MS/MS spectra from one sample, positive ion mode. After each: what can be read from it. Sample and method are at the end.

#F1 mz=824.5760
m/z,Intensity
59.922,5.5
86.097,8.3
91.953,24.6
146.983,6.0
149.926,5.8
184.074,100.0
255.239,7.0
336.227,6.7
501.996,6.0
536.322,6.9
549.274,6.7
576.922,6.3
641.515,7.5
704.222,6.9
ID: Likely the lipid PC 38:5;O (C46H82NO9P, [M+H]+). A better scan would help confirm this. It comes off at 474 s. Collision energy 27.5.
Peak formulas, by exact mass: 184.074 = C5H15NO4P+ | 86.097 = C5H12N+

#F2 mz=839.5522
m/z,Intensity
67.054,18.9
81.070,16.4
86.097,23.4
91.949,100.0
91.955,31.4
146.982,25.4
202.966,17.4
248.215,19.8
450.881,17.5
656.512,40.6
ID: Fragments with one fitting formula: 86.097 C5H12N+, 81.070 C6H9+, 67.054 C5H7+. Commonly read as 86.097 (leucine or isoleucine immonium), though other structures fit. No formula scored well. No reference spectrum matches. It comes off at 493 s. Collision energy 27.5.

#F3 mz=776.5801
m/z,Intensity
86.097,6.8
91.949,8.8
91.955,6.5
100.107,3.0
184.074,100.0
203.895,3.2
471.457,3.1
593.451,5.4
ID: A weak lead: PC 34:1;O, C42H82NO9P, [M+H]+. It comes off at 494 s. Collision energy 27.5.
Peak formulas, by exact mass: 184.074 = C5H15NO4P+ | 86.097 = C5H12N+

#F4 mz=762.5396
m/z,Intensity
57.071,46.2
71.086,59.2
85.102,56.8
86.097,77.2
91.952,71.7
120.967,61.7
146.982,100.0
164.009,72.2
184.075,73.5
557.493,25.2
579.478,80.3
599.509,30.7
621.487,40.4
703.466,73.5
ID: Likely the lipid PC O-34:4 (C42H78NO7P, [M+Na]+). It comes off at 496 s. Collision energy 27.5.
Peak formulas, by exact mass: 703.466 = C39H69NaO7P+ (loss of C3H9N) | 599.509 = C39H67O4+ (loss of C3H11NNaO3P) | 164.009 = C2H8NNaO4P+ | 146.982 = C2H5NaO4P+ | 86.097 = C5H12N+ | 85.102 = C6H13+ | 71.086 = C5H11+ | 57.071 = C4H9+

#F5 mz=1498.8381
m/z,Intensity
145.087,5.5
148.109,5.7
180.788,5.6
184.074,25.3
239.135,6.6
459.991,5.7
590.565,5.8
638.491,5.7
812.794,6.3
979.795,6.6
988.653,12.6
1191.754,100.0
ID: Ion C73H125N3NaO27+, likely [M+Na]+ of C73H125N3O27; structure open. This ion alone may not settle the call. It comes off at 497 s. Collision energy 27.5.
Peak formulas, by exact mass: 184.074 = C10H11NNaO+ | 145.087 = C7H13O3+

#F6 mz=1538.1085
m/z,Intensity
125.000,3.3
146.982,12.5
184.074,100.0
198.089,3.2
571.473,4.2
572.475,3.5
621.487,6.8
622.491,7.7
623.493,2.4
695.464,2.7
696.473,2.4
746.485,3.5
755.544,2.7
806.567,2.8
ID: [2M+Na]+ of PC 34:2, C42H80NO8P. This ion alone may not settle the call. It comes off at 523 s. Collision energy 27.5.
Peak formulas, by exact mass: 146.982 = C2H5NaO4P+

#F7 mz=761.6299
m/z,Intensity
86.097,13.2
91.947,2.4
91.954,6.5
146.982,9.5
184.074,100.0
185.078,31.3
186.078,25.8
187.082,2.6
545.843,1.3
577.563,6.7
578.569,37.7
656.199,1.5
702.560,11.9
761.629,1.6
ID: Likely the lipid PC O-35:1 (C43H86NO7P, [M+H]+). The selected precursor is its M+1 isotope peak. It comes off at 524 s. Collision energy 27.5.

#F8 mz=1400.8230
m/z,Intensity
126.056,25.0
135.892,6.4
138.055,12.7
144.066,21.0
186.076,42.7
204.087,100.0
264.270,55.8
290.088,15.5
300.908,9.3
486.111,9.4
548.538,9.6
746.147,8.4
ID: Tentatively CCCCCCCCCCCCCC=CC(O)C(COC1OC(CO)C(OC2OC(CO)C(OC3OC(CO)C(O)C(O)C3NC(C)=O)C(OC3(C(=O)O)CC(O)C(NC(=O)CO)C(C(O)C(O)CO)O3)C2O)C(O)C1O)NC(=O)CCCCCCCCCCCCCCCCC or a related isomer (C67H121N3O27, [M+H]+). Class: Sphingolipids. It comes off at 524 s. Collision energy 27.5.
Structure candidates for C67H121N3O27 [M+H]+, most likely first: CCCCCCCCCCCCCC=CC(O)C(COC1OC(CO)C(OC2OC(CO)C(OC3OC(CO)C(O)C(O)C3NC(C)=O)C(OC3(C(=O)O)CC(O)C(NC(=O)CO)C(C(O)C(O)CO)O3)C2O)C(O)C1O)NC(=O)CCCCCCCCCCCCCCCCC (0.35) | GM2 t18:0/18:1, CCCCCCCCCCCC=CCCCCC(=O)NC(COC1OC(CO)C(OC2OC(CO)C(OC3OC(CO)C(O)C(O)C3NC(C)=O)C(OC3(C(=O)O)CC(O)C(NC(C)=O)C(C(O)C(O)CO)O3)C2O)C(O)C1O)C(O)C(O)CCCCCCCCCCCCCC (0.21) | other (0.44)
Peak formulas, by exact mass: 290.088 = C11H16NO8+ | 264.270 = C18H34N+ | 204.087 = C8H14NO5+ | 186.076 = C8H12NO4+ | 144.066 = C6H10NO3+ | 138.055 = C7H8NO2+ | 126.056 = C6H8NO2+

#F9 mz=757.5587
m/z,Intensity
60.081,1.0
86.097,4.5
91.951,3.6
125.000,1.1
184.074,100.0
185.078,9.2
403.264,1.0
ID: Likely the lipid PC 34:3 (C42H78NO8P, [M+H]+). The selected precursor is its M+1 isotope peak. It comes off at 528 s. Collision energy 27.5.

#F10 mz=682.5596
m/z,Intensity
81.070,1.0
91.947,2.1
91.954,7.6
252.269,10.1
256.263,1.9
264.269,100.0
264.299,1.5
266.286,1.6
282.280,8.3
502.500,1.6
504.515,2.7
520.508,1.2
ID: Likely the lipid HexCer 34:1;O2 (C40H77NO8, [M+H-H2O]+). It comes off at 542 s. Collision energy 27.5.
Peak formulas, by exact mass: 282.280 = C18H36NO+ | 264.269 = C18H34N+ | 252.269 = C17H34N+

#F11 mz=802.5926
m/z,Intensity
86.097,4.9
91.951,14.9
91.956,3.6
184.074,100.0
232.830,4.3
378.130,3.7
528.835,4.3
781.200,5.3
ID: Likely the lipid PC 36:2;O (C44H84NO9P, [M+H]+). A better scan would help confirm this. It comes off at 543 s. Collision energy 27.5.
Peak formulas, by exact mass: 184.074 = C5H15NO4P+ | 86.097 = C5H12N+

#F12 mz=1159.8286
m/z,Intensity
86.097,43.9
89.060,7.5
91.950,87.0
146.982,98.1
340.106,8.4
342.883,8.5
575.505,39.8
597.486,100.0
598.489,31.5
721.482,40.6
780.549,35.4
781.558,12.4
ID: Fragments with one fitting formula: 89.060 C4H9O2+, 86.097 C5H12N+. Commonly read as 86.097 (leucine or isoleucine immonium), though other structures fit. No formula scored well. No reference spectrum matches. It comes off at 557 s. Collision energy 27.5.

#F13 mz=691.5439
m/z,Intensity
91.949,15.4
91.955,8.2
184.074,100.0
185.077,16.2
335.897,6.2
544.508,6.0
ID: Ion formula C38H77NO7P+; adduct and structure open. Class: Glycerophospholipids. The selected precursor is its M+1 isotope peak. It comes off at 574 s. Collision energy 27.5.

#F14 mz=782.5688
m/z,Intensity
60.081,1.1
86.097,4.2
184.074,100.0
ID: Ion C44H81NO8P+, likely [M+H]+ of C44H80NO8P; structure open. Class: Glycerophospholipids. It comes off at 585 s. Collision energy 27.5.
Peak formulas, by exact mass: 184.074 = C5H15NO4P+ | 86.097 = C5H12N+

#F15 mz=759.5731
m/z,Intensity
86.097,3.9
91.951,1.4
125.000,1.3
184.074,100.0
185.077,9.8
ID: A weak lead: PC 34:2, C42H80NO8P, [M+H]+. The selected precursor is its M+1 isotope peak. It comes off at 626 s. Collision energy 27.5.

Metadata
Acquired on: Thermo Q Exactive Orbitrap
Run type: pooled QC
Run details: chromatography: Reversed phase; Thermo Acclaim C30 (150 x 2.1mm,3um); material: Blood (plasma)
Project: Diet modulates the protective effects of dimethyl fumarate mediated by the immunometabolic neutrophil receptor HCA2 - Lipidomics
